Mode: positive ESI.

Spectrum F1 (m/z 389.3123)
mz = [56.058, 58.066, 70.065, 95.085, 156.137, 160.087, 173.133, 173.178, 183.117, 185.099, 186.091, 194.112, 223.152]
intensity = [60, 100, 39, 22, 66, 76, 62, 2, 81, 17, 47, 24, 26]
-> Tentative composition C22H42N2NaO2+. Another ion of the same compound would help confirm this. Estimated probability 0.55. tR 673 s.
Annotated peaks: 58.066 C3H8N+; 70.065 C4H8N+; 95.085 C7H11+; 173.133 C13H17+; 183.117 C14H15+

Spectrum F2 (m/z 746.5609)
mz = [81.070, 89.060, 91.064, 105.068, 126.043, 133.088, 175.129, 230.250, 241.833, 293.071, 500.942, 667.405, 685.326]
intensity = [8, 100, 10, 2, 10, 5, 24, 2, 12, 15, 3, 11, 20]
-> Ion C37H80NO13+, likely [M+NH4]+ of C37H76O13; structure open. Estimated probability 0.74. tR 673 s.
Structure candidates for C37H76O13 [M+NH4]+, most likely first: 0.26 CCCCCCCCCCCCCOCCOCCOCCOCCOCCOCCOCCOCCOCCOCCOCCOCCO; 0.05 CC(C)CCCCCCCCCCOCCOCCOCCOCCOCCOCCOCCOCCOCCOCCOCCOCCO; 0.04 CCCCCCCOCCOCCOCCOCCOCCOCCOCCOCCOCCOCCOCCOCCOCCCCCC; 0.65 none of these
Annotated peaks: 81.070 C6H9+; 89.060 C4H9O2+; 293.071 C7H17O12+

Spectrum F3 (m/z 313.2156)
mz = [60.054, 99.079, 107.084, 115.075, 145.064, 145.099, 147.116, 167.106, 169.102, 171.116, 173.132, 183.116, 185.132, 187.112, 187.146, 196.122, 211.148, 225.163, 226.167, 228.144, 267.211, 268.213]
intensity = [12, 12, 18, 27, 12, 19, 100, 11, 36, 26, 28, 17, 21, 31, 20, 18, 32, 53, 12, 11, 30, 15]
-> The ion is C21H29O2+. This scan alone may not settle the call. tR 675 s.

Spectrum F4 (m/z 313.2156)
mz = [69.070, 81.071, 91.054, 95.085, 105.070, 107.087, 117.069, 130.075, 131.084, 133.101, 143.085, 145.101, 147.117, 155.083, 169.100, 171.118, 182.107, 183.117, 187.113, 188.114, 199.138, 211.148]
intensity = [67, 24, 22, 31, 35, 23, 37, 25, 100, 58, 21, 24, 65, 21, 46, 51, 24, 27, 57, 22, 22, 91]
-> The ion is C21H29O2+. Estimated probability 0.92. tR 675 s.
Structure candidates for C21H28O2 [M+H]+, most likely first: 0.24 dydrogesterone, CC(=O)C1CCC2C3C=CC4=CC(=O)CCC4(C)C3CCC12C; 0.15 C#CC(O)C12CCCC=C1CCC1C3CCC(=O)C3(C)CCC12; 0.61 none of these
Annotated peaks: 69.070 C5H9+; 81.071 C6H9+; 91.054 C7H7+; 95.085 C7H11+; 105.070 C8H9+; 107.087 C8H11+; 133.101 C10H13+; 143.085 C11H11+; 145.101 C11H13+; 147.117 C11H15+; 171.118 C13H15+; 183.117 C14H15+; 187.113 C13H15O+; 211.148 C16H19+

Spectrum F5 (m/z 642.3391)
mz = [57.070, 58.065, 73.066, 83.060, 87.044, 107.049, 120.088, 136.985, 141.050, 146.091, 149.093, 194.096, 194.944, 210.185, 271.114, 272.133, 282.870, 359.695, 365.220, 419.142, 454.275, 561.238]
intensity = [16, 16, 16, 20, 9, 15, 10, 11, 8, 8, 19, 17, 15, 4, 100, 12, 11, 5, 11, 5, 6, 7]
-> By mass alone: 149.093 C5H13N2O3+, 87.044 C4H7O2+, 83.060 C4H7N2+, 58.065 C3H8N+, 57.070 C4H9+. No formula scored well. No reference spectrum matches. tR 675 s.

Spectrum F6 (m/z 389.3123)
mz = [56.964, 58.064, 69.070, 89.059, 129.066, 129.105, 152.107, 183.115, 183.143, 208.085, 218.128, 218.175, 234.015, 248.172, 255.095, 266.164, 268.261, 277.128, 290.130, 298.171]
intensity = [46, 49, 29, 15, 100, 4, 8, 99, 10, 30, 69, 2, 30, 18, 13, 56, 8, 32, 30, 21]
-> Tentative composition C22H42N2NaO2+. Another ion of the same compound would help confirm this. Estimated probability 0.64. tR 675 s.
Annotated peaks: 58.064 C3H8N+; 69.070 C5H9+; 129.066 C5H9N2O2+; 152.107 C9H14NO+

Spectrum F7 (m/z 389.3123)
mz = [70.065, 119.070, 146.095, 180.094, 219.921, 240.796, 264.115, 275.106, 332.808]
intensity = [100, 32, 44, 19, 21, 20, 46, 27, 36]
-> Tentative composition C22H42N2NaO2+. Another ion of the same compound would help confirm this. Estimated probability 0.55. tR 676 s.
Annotated peaks: 70.065 C4H8N+; 146.095 C8H13NNa+

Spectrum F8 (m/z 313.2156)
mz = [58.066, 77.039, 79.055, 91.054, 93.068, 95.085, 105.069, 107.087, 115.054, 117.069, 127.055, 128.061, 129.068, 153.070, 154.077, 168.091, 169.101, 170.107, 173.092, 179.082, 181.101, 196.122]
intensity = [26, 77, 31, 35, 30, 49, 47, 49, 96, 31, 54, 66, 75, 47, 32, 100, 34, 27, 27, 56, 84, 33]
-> Tentative composition C21H29O2+. tR 676 s.

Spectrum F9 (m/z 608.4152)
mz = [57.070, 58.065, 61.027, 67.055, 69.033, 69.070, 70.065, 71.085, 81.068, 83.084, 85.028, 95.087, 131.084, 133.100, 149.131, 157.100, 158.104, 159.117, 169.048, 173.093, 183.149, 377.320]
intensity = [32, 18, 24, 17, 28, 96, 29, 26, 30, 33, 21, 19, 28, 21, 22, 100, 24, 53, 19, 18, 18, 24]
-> Tentative composition C34H58NO8+. This scan alone may not settle the call. tR 684 s.

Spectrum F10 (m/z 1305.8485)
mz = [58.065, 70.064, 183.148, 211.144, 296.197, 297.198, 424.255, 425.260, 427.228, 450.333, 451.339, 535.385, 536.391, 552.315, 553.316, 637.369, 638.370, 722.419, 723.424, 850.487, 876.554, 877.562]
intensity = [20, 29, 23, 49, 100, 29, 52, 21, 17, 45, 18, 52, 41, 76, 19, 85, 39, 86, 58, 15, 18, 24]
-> By mass alone: 58.065 C3H8N+. No formula scored well. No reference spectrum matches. tR 686 s.

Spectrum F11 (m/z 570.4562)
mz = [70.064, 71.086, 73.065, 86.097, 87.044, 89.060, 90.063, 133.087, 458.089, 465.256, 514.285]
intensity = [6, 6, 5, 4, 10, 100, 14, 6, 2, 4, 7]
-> Ion C29H64NO9+, likely [M+NH4]+ of C29H60O9; structure open. This scan alone may not settle the call. Estimated probability 0.88. tR 689 s.
Structure candidates for C29H60O9 [M+NH4]+, most likely first: 0.21 CCCCCCCCCCCC(C)OCCOCCOCCOCCOCCOCCOCCOCCO; 0.11 CCCCCCCCCCCCCOCCOCCOCCOCCOCCOCCOCCOCCO; 0.03 CCCCCCCCCCC(CC)OCCOCCOCCOCCOCCOCCOCCOCCO (in silico); 0.03 CCCCCCC(CCCCCC)OCCOCCOCCOCCOCCOCCOCCOCCO (in silico); 0.62 none of these
Annotated peaks: 71.086 C5H11+; 73.065 C4H9O+; 87.044 C4H7O2+; 89.060 C4H9O2+; 133.087 C6H13O3+

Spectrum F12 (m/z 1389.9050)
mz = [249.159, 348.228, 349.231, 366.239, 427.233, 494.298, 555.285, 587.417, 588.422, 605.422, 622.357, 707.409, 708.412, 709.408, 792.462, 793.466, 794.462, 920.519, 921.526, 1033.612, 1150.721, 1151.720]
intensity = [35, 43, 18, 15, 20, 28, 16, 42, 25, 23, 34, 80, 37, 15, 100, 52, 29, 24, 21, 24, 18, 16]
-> Tentative composition C68H121N14O16+. Much of the strong signal is not assigned to this ion. tR 691 s.

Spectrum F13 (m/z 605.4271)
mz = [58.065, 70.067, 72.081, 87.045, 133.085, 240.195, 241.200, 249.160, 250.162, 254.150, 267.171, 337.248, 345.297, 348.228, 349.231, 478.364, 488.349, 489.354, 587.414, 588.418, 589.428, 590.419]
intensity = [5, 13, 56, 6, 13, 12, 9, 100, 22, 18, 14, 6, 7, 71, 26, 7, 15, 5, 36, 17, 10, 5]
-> By mass alone: 87.045 C4H7O2+, 72.081 C4H10N+, 58.065 C3H8N+. No formula scored well. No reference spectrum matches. tR 691 s.

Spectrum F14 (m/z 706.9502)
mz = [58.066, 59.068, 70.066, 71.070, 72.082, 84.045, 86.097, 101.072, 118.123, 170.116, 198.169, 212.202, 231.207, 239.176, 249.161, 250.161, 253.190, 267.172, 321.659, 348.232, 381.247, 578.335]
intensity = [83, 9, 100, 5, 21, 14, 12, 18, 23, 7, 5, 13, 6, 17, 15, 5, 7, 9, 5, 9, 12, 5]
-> By mass alone: 118.123 C6H16NO+, 101.072 C4H9N2O+, 84.045 C4H6NO+, 70.066 C4H8N+. Possible markers: 70.066 (proline immonium). No formula scored well. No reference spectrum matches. tR 692 s.

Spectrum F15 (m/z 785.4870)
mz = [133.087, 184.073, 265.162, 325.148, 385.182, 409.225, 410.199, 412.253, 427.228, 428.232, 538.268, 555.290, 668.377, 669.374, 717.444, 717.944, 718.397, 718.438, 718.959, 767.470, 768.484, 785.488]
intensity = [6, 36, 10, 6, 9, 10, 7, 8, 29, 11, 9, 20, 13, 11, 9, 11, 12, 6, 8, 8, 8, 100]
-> By mass alone: 133.087 C6H13O3+. Possible markers: 133.087 (polyethylene glycol unit). No formula scored well. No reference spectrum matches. tR 693 s.

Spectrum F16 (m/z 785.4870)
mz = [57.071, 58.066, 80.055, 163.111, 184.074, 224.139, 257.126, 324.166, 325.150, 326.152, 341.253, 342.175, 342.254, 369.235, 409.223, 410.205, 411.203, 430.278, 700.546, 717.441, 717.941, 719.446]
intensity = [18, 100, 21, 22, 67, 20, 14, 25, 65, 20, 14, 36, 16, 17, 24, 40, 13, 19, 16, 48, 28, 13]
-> By mass alone: 57.071 C4H9+. No formula scored well. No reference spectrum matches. tR 693 s.

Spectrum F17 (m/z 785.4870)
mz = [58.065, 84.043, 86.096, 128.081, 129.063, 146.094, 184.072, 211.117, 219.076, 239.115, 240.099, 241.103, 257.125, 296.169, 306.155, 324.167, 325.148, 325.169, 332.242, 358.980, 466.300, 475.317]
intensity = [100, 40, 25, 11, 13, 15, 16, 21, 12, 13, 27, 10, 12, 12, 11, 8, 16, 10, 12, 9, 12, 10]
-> By mass alone: 86.096 C5H12N+, 58.065 C3H8N+. No formula scored well. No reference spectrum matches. tR 693 s.

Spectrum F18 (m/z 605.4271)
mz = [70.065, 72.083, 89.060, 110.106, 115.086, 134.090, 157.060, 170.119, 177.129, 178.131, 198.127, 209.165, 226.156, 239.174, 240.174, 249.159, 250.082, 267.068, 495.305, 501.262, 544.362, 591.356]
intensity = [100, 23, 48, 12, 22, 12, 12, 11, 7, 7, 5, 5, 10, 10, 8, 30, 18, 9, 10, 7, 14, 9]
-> By mass alone: 89.060 C4H9O2+, 70.065 C4H8N+. Possible markers: 89.060 (polyethylene glycol unit), 70.065 (proline immonium). No formula scored well. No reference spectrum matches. tR 693 s.

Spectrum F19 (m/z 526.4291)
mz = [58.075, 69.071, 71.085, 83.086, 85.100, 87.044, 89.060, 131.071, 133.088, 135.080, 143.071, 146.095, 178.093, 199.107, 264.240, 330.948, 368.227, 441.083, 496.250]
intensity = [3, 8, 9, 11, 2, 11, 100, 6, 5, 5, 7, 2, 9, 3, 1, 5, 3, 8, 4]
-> Ion C27H60NO8+, likely [M+NH4]+ of C27H56O8; structure open. This scan alone may not settle the call. Estimated probability 0.92. tR 694 s.
Structure candidates for C27H56O8 [M+NH4]+, most likely first: 0.17 CCCCCCCCCCCCCOCCOCCOCCOCCOCCOCCOCCO; 0.09 CCCCCCCCCCCC(C)OCCOCCOCCOCCOCCOCCOCCO (in silico); 0.74 none of these
Annotated peaks: 71.085 C5H11+; 83.086 C6H11+; 87.044 C4H7O2+; 135.080 C9H11O+; 143.071 C7H11O3+

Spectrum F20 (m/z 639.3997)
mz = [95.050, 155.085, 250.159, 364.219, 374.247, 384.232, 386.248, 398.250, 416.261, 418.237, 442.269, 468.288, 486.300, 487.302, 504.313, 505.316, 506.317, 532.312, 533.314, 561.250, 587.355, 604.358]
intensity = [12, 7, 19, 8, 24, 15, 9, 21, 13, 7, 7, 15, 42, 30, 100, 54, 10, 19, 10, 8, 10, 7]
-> By mass alone: 95.050 C6H7O+. No formula scored well. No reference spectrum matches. tR 696 s.

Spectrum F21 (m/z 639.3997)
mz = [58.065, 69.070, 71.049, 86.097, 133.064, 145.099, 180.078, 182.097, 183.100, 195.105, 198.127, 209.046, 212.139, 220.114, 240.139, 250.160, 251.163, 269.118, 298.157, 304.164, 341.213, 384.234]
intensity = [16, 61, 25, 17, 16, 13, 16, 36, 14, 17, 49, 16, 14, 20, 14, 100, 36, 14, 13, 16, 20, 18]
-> By mass alone: 86.097 C5H12N+, 71.049 C4H7O+, 69.070 C5H9+, 58.065 C3H8N+. Possible markers: 86.097 (leucine or isoleucine immonium). No formula scored well. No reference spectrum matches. tR 696 s.

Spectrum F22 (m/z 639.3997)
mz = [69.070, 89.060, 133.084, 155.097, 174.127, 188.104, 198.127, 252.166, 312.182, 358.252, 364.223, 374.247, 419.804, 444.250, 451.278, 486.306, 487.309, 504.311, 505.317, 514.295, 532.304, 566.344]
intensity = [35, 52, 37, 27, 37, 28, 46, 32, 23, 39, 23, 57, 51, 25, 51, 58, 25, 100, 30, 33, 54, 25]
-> By mass alone: 174.127 C12H16N+, 89.060 C4H9O2+, 69.070 C5H9+. Possible markers: 89.060 (polyethylene glycol unit). No formula scored well. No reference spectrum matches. tR 698 s.

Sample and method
Source: Tolypocladium inflatum
MS platform: 6545 Q-TOF LC/MS
Preparation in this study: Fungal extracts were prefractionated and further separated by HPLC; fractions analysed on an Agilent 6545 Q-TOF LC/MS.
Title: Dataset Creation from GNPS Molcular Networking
